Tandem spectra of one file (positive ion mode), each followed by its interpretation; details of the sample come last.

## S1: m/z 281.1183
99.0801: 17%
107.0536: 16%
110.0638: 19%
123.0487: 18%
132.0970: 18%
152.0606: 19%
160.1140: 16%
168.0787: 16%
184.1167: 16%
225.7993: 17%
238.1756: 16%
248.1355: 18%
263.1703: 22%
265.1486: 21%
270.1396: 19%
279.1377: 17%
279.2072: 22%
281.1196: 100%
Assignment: Ion formula C18H17O3+; adduct and structure open. This scan alone may not settle the call. Much of the strong signal is not assigned to this ion. Eluted at 3.3 min.

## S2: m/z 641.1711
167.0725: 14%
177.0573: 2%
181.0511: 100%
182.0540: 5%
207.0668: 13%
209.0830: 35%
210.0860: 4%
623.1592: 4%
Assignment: Ion formula probably C28H33O17+. Estimated probability 0.67. Eluted at 3.4 min.
Assigned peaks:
167.0725: C9H11O3+
181.0511: C9H9O4+
207.0668: C11H11O4+
209.0830: C11H13O4+
623.1592: C28H31O16+ (loss of H2O)

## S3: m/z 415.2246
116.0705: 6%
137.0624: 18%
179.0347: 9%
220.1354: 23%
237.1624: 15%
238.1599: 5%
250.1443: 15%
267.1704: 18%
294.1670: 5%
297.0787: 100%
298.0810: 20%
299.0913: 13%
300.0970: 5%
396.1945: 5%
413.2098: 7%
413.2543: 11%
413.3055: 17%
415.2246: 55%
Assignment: Ion formula probably C23H31N2O5+. This scan alone may not settle the call. Eluted at 3.4 min.

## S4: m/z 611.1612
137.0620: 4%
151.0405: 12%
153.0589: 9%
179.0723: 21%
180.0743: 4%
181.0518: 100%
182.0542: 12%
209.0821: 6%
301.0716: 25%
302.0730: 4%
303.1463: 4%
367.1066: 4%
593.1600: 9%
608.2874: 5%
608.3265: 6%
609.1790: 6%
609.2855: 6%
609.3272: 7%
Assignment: Ion formula probably C27H31O16+. Estimated probability 0.59. Eluted at 3.4 min.
Assigned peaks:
151.0405: C8H7O3+
179.0723: C10H11O3+
181.0518: C9H9O4+
209.0821: C11H13O4+
301.0716: C16H13O6+
303.1463: C14H23O7+
593.1600: C27H29O15+ (loss of H2O)

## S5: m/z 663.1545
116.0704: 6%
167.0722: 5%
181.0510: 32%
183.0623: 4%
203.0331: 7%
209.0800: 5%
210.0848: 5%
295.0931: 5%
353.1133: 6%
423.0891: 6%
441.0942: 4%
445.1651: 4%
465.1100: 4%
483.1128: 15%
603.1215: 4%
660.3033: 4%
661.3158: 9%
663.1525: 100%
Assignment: Ion formula probably C28H32NaO17+. Estimated probability 0.81. Eluted at 3.4 min.
Assigned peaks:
167.0722: C9H11O3+
181.0510: C9H9O4+
183.0623: C7H12NaO4+
295.0931: C16H16NaO4+
423.0891: C17H20NaO11+
441.0942: C15H21O15+
663.1525: precursor

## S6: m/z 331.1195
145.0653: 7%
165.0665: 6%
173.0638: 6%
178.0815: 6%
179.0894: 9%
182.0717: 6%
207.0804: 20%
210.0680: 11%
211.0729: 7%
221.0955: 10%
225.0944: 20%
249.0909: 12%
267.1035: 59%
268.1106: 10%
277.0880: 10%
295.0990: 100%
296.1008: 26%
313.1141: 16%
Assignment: C18H19O6+; most likely C18H18O6 as [M+H]+. No structure assigned. Estimated probability 0.86. Eluted at 3.5 min.
Structure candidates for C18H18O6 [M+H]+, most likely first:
0.25 O=C(O)CCc1ccc(O)c(-c2cc(CCC(=O)O)ccc2O)c1
0.08 O=C(O)CCc1ccc(Oc2cc(CCC(=O)O)ccc2O)cc1
0.67 something else
Assigned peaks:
145.0653: C10H9O+
207.0804: C15H11O+
221.0955: C16H13O+
225.0944: C15H13O2+
249.0909: C17H13O2+ (loss of CH6O4)
267.1035: C17H15O3+ (loss of CH2O2 + H2O)
277.0880: C18H13O3+ (loss of 3 H2O)
295.0990: C18H15O4+ (loss of 2 H2O)

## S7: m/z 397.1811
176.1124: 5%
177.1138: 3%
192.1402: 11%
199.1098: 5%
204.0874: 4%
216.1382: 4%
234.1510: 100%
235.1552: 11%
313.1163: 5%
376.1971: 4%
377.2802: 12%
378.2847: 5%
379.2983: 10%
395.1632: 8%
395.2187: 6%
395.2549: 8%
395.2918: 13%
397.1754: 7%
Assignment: Ion formula probably C19H29N2O5S+. Class: Carboxylic acids and derivatives. This scan alone may not settle the call. Estimated probability 0.78. Eluted at 3.5 min.
Assigned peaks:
176.1124: C8H18NOS+
192.1402: C12H18NO+
199.1098: C9H15N2O3+

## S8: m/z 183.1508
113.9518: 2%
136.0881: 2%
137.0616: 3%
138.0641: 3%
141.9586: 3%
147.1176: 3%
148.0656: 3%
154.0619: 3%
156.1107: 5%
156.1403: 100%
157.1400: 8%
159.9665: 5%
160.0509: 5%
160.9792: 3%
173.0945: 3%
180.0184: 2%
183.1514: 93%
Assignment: C10H19N2O+; most likely C10H18N2O as [M+H]+. No structure assigned. This scan alone may not settle the call. Estimated probability 0.91. Eluted at 3.5 min.
Assigned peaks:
156.1403: C9H18NO+ (loss of HCN)
183.1514: precursor

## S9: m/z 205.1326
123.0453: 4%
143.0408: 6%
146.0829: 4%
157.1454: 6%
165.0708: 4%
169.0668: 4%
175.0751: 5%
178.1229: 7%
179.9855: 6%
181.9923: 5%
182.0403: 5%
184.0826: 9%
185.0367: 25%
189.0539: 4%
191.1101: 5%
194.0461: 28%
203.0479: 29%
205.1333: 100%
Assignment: Ion formula probably C10H18N2NaO+. This scan alone may not settle the call. Eluted at 3.5 min.

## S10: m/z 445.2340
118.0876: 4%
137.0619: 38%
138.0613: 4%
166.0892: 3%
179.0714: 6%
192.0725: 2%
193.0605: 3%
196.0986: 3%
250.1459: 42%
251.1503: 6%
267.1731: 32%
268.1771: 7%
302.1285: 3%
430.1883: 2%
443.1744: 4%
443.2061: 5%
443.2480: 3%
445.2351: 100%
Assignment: [M+H]+ of C24H32N2O6; best candidate, uncertain: JBIR-94, COc1cc(CCC(=O)NCCCCNC(=O)CCc2ccc(O)c(OC)c2)ccc1O. Estimated probability 0.62. Eluted at 3.5 min.
Structure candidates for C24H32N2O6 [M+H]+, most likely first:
0.62 JBIR-94, COc1cc(CCC(=O)NCCCCNC(=O)CCc2ccc(O)c(OC)c2)ccc1O
0.38 something else
Assigned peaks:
118.0876: C5H12NO2+
137.0619: C8H9O2+
179.0714: C10H11O3+
193.0605: C9H9N2O3+
196.0986: C10H14NO3+
250.1459: C14H20NO3+
445.2351: precursor

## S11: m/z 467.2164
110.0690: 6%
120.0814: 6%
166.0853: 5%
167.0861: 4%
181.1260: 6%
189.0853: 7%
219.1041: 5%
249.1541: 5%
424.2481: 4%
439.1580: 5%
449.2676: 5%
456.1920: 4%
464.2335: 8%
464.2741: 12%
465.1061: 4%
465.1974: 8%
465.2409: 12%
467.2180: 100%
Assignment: Ion formula C24H32N2NaO6+; adduct and structure open. This ion alone may not settle the call. Eluted at 3.5 min.

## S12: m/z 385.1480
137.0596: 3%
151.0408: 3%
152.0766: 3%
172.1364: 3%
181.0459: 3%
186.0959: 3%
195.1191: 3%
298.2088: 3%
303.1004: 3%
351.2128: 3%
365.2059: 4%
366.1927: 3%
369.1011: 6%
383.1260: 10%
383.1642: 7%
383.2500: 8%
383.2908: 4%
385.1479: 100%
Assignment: Ion formula probably C16H26NaO9+. This ion alone may not settle the call. Eluted at 3.5 min.

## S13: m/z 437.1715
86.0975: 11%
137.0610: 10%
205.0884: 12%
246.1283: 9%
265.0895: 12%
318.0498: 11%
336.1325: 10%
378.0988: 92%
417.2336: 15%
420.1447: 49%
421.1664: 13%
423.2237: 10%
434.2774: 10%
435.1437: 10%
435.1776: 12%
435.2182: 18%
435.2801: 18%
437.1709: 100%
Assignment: Neutral losses: NH3 to 420.1447, C3H9N to 378.0988. By mass alone: 86.0975 C5H12N+. Candidate ion formulas, none certain: C24H25N2O6+ (54% of fragment height); C16H29N4O8S+ (59% of fragment height). Eluted at 3.5 min.

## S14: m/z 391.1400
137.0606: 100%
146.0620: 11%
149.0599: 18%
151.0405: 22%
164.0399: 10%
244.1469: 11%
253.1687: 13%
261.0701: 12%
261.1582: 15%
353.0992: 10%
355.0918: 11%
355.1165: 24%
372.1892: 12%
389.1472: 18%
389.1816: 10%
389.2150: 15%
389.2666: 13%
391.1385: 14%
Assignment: Ion formula probably C20H23O8+. Estimated probability 0.80. Eluted at 3.6 min.
Structure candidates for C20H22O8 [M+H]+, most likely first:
0.15 COc1cc(C2Oc3c(OC)cc(C(=O)C(O)CO)cc3C2CO)ccc1O
0.05 COc1cc(CC2(O)COC(=O)C2(O)Cc2ccc(O)c(OC)c2)ccc1O
0.80 something else
Assigned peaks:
137.0606: C8H9O2+
149.0599: C9H9O2+
151.0405: C8H7O3+
355.1165: C20H19O6+ (loss of 2 H2O)
391.1385: precursor

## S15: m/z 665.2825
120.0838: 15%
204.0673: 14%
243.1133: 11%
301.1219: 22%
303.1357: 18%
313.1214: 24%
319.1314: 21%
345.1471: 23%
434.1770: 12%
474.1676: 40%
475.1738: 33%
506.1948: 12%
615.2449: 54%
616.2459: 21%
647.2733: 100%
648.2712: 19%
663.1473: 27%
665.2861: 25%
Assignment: Neutral losses: H2O to 647.2733. Candidate ion formulas, none certain: C28H45N2O16+ (90% of fragment height). Eluted at 3.6 min.

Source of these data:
Organism or sample type: Mus musculus
Instrument: maXis
Sample: treatment: normal chow diet; genotype: Cd8a knockout; time: 11 months; extract: ethanol-water (9:1); method: reverse phase C18, ESI positive, maXis Impact HD; strain: C57Bl/6; antibiotics: none; health: CD8KO; material: feces
Data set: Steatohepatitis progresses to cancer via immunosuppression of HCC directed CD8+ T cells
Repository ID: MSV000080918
